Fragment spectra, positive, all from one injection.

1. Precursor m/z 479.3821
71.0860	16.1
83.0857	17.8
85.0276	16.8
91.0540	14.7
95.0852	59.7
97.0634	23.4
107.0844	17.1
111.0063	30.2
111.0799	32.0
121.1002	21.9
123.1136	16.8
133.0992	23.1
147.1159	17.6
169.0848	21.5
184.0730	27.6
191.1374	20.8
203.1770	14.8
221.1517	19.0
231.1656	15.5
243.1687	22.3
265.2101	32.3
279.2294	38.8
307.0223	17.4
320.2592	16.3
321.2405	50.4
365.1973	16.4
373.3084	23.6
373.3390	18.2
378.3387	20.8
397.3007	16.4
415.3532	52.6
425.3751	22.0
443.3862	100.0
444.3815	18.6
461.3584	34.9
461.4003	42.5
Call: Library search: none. Ranked ion formulas (unconfirmed): C28H51N2O4+ 0.10. Fragments with one fitting formula: 95.0852 C7H11+, 91.0540 C7H7+, 83.0857 C6H11+, 71.0860 C5H11+.

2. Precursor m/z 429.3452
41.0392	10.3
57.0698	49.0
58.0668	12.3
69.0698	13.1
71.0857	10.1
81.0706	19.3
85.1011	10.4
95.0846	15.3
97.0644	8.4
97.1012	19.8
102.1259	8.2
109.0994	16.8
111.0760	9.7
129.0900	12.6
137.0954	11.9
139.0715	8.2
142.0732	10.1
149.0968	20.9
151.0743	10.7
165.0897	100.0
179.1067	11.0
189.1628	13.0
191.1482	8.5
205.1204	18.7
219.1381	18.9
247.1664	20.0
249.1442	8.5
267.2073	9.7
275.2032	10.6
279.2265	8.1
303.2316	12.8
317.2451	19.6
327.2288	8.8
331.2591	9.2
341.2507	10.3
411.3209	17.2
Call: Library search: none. Ranked ion formulas (unconfirmed): C27H45N2O2+ 0.08. Fragments with one fitting formula: 149.0968 C10H13O+, 97.1012 C7H13+, 85.1011 C6H13+, 81.0706 C6H9+, 71.0857 C5H11+, 69.0698 C5H9+, 57.0698 C4H9+, 41.0392 C3H5+.

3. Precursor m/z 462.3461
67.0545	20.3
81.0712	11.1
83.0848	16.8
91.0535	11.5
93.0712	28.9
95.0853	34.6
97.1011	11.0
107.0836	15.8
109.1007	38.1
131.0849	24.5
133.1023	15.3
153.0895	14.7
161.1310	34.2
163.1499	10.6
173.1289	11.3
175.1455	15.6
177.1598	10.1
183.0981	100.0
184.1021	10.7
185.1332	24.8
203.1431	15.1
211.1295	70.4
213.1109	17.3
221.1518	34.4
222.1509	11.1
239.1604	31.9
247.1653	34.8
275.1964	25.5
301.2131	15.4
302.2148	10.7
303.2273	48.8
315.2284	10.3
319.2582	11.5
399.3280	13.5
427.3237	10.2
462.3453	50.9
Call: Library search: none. Formula: undetermined. Fragments with one fitting formula: 131.0849 C10H11+, 109.1007 C8H13+, 97.1011 C7H13+, 95.0853 C7H11+, 83.0848 C6H11+, 67.0545 C5H7+.

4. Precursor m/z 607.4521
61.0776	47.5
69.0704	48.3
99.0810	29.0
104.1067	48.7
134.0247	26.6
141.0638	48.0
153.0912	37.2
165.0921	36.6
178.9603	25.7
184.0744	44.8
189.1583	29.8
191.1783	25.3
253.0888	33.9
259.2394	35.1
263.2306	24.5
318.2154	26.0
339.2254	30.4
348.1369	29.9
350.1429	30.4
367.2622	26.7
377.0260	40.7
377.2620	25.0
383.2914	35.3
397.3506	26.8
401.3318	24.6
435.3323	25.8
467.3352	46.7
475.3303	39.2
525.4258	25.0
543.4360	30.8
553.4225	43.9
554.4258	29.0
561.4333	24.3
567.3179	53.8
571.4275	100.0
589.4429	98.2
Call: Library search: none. Formula: undetermined. Neutral losses: H2O to 589.4429, 2 H2O to 571.4275, 3 H2O to 553.4225, CH2O2 + H2O to 543.4360. Fragments with one fitting formula: 104.1067 C5H14NO+, 99.0810 C6H11O+, 69.0704 C5H9+.

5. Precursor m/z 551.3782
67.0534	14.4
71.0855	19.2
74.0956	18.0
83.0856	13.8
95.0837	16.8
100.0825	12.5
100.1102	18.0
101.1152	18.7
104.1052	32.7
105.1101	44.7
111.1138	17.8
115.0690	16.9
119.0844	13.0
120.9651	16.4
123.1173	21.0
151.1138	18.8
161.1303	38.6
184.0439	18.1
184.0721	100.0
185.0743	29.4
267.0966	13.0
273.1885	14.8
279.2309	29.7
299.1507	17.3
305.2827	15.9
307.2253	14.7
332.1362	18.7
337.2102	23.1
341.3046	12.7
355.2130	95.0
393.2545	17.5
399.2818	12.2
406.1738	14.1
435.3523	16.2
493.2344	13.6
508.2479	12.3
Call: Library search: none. Formula: undetermined. Fragments with one fitting formula: 123.1173 C9H15+, 83.0856 C6H11+, 74.0956 C4H12N+, 71.0855 C5H11+.

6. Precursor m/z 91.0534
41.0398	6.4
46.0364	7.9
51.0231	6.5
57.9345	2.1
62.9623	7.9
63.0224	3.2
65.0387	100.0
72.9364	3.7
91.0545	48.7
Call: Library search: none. Ranked ion formulas (unconfirmed): C7H7+ 0.60. Under C7H7+: peaks explained: 65.0387 C5H5+, 51.0231 C4H3+.

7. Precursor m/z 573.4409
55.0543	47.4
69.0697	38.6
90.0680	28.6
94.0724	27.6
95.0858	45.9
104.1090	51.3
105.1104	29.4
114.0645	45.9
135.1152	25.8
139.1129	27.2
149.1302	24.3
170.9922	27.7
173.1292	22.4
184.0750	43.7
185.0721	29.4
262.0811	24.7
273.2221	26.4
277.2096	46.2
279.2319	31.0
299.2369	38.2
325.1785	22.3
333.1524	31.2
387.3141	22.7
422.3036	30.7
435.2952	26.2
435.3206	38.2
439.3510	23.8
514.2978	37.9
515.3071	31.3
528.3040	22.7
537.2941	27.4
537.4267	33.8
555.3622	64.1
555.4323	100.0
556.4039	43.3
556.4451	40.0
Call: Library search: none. Formula: undetermined. Neutral losses: H2O to 555.4323. Fragments with one fitting formula: 95.0858 C7H11+, 69.0697 C5H9+, 55.0543 C4H7+.

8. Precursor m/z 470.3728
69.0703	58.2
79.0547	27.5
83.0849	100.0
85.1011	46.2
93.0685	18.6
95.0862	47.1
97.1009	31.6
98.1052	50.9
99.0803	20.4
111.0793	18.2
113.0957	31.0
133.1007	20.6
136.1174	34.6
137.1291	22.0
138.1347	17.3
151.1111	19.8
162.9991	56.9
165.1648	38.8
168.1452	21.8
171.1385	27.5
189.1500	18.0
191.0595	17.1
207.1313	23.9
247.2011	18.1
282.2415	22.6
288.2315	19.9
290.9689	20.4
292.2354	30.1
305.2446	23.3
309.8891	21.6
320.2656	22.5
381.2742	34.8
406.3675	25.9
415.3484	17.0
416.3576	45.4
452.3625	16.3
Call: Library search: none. Formula: undetermined. Neutral losses: H2O to 452.3625. Fragments with one fitting formula: 171.1385 C10H19O2+, 165.1648 C12H21+, 133.1007 C10H13+, 97.1009 C7H13+, 95.0862 C7H11+, 85.1011 C6H13+, 83.0849 C6H11+, 79.0547 C6H7+, 69.0703 C5H9+.

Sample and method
Sample origin: Homo sapiens
Instrument: 6545 Q-TOF LC/MS
Project: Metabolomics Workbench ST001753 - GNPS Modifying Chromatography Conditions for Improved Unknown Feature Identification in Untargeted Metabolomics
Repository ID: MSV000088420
